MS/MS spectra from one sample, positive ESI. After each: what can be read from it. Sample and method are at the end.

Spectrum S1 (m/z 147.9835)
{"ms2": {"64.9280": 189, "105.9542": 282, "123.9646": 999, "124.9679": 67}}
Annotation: Reads as inorganic or metal-containing ion. Elutes at 423 s.

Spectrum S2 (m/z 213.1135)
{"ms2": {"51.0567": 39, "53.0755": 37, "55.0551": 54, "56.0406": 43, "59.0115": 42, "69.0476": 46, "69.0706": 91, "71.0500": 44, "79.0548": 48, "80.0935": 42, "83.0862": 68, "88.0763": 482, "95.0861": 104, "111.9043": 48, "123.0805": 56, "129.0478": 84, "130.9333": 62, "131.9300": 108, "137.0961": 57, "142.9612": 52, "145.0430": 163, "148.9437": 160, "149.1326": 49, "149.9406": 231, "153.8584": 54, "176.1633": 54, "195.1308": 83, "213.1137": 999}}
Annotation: Ion formula probably C12H13N4+. This ion alone may not settle the call. Elutes at 418 s.

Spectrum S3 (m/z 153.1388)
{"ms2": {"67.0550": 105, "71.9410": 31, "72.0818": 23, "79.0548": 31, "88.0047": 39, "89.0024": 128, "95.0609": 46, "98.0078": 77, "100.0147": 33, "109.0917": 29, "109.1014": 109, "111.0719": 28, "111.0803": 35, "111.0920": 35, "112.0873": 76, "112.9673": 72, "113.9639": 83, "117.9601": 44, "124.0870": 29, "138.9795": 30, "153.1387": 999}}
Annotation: Ion formula probably C9H17N2+. A better scan would help confirm this. Elutes at 412 s.

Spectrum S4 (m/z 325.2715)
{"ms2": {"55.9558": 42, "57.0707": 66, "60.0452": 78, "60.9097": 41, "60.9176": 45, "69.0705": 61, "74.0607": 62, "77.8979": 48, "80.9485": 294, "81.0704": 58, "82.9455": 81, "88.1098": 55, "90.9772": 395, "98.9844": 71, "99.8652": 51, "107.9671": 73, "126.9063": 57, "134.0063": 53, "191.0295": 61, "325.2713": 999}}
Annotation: Ion formula probably C18H38NaO3+. This ion alone may not settle the call. Elutes at 401 s.

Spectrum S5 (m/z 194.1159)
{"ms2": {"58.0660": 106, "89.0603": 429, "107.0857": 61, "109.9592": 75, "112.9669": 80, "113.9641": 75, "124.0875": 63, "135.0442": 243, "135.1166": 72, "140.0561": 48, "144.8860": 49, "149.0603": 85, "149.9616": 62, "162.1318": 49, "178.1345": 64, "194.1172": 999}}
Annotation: Ion C11H16NO2+, likely [M+H]+ of C11H15NO2; structure open. Elutes at 420 s.
Peaks:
m/z 194.1172 C11H16NO2+ precursor
m/z 149.0603 C9H9O2+ (loss of C2H7N)
m/z 135.1166 C10H15+ (loss of CHNO2)
m/z 135.0442 C8H7O2+ (loss of C3H9N)
m/z 107.0857 C8H11+ (loss of C3H5NO2)
m/z 58.0660 C3H8N+

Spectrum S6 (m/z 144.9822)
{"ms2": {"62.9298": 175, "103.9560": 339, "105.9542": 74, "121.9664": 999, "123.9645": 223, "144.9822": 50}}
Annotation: Reads as inorganic or metal-containing ion. Elutes at 418 s.

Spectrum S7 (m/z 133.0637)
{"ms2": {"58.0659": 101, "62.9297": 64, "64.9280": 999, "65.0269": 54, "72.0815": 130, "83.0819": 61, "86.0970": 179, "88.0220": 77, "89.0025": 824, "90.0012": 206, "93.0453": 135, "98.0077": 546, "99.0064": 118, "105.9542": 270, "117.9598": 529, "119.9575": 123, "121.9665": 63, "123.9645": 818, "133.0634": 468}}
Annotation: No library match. Formula: undetermined. Elutes at 422 s.

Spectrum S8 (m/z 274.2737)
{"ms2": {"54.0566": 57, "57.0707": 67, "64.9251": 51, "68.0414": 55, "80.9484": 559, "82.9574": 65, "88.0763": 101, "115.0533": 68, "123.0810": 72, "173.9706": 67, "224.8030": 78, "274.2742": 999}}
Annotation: Ion formula probably C16H36NO2+. Elutes at 416 s.

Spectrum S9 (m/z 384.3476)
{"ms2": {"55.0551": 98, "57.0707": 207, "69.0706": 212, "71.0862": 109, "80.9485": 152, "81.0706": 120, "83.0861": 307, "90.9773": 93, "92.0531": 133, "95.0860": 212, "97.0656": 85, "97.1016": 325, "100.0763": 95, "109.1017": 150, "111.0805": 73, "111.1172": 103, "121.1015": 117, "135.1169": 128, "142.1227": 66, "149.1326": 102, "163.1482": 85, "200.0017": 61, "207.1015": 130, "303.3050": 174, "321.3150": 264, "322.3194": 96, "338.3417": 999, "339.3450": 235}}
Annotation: Ion C23H46NO3+, likely [M+H]+ of C23H45NO3; structure open. A better scan would help confirm this. Elutes at 421 s.
Candidates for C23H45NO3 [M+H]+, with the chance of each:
23-amino-23-oxotricosanoic acid, NC(=O)CCCCCCCCCCCCCCCCCCCCCC(=O)O 19%
other 81%
Peaks:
m/z 338.3417 C22H44NO+ (loss of CH2O2)
m/z 303.3050 C22H39+ (loss of CH7NO3)
m/z 163.1482 C12H19+
m/z 149.1326 C11H17+
m/z 142.1227 C8H16NO+
m/z 135.1169 C10H15+
m/z 121.1015 C9H13+
m/z 111.1172 C8H15+
m/z 111.0805 C7H11O+
m/z 109.1017 C8H13+
m/z 100.0763 C5H10NO+
m/z 97.1016 C7H13+
m/z 97.0656 C6H9O+
m/z 95.0860 C7H11+
m/z 83.0861 C6H11+
m/z 81.0706 C6H9+
m/z 71.0862 C5H11+
m/z 69.0706 C5H9+
m/z 57.0707 C4H9+
m/z 55.0551 C4H7+

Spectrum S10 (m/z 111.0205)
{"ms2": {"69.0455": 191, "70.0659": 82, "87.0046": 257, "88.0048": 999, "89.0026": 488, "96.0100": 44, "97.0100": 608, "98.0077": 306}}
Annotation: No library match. Formula: undetermined. Elutes at 418 s.

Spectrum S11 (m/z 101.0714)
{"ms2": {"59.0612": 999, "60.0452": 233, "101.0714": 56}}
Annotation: Ion C4H9N2O+, likely [M+H]+ of C4H8N2O; structure open. Class: Carboxylic acids and derivatives. Elutes at 413 s.
Candidates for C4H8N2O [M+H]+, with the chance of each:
N-(1-aminoethylidene)acetamide, CC(=O)N=C(C)N 20%
N-(methyliminomethyl)acetamide, CN=CNC(C)=O 5%
other 75%
Peaks:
m/z 101.0714 C4H9N2O+ precursor
m/z 60.0452 C2H6NO+ (loss of C2H3N)
m/z 59.0612 C2H7N2+ (loss of C2H2O)

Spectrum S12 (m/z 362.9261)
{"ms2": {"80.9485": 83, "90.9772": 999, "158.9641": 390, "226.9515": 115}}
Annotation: Reads as salt cluster ion (C5H5O10Na6+). Elutes at 423 s.

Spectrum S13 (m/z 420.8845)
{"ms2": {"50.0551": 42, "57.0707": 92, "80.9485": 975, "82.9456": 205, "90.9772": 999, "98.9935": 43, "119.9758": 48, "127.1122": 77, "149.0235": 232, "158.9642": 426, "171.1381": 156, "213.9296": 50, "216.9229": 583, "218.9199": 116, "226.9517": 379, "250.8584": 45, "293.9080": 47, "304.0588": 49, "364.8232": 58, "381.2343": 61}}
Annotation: Reads as inorganic or metal-containing ion. Elutes at 407 s.

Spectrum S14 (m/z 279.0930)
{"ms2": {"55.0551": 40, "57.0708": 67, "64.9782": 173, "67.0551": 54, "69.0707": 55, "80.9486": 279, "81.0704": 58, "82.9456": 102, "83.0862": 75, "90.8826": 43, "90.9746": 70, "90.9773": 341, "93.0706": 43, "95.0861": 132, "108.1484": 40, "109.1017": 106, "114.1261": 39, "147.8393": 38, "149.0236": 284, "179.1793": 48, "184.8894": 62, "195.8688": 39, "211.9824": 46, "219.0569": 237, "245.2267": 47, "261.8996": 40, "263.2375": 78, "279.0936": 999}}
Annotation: Ion formula probably C18H16OP+. A better scan would help confirm this. Much of the strong signal is not assigned to this ion. Elutes at 409 s.

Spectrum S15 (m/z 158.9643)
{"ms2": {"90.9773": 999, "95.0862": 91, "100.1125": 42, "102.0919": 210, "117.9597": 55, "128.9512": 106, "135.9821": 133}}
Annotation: Reads as inorganic or metal-containing ion. Elutes at 402 s.

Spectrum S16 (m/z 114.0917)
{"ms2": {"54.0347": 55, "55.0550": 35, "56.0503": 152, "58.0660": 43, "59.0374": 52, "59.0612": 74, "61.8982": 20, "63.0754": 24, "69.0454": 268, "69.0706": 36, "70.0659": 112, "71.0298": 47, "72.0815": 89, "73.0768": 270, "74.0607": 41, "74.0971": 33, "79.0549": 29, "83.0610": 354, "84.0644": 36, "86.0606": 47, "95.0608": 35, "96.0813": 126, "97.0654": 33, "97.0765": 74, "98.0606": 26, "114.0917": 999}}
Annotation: The ion is C6H12NO+. Elutes at 420 s.

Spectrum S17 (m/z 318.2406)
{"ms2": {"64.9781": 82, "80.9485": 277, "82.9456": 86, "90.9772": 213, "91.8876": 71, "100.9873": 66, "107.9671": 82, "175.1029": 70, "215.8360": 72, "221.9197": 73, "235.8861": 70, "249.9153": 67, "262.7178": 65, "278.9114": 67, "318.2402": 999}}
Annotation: The ion is C18H33NNaO2+. This ion alone may not settle the call. Elutes at 404 s.

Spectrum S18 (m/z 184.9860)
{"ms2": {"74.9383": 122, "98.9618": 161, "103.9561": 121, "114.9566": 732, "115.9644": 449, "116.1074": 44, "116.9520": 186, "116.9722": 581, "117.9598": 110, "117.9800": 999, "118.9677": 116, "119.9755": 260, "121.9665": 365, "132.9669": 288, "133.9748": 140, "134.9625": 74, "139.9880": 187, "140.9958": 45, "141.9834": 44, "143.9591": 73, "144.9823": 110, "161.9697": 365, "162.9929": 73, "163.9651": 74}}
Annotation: Reads as inorganic or metal-containing ion. A better scan would help confirm this. Elutes at 421 s.

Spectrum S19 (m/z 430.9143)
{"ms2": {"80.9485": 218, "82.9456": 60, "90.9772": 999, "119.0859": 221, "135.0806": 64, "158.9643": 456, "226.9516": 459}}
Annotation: Reads as salt cluster ion (C6H6O12Na7+). Elutes at 402 s.

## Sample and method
Mass spectrometer: Q Exactive
Study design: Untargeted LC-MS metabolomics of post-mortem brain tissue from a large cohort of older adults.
Run type: blank
Study: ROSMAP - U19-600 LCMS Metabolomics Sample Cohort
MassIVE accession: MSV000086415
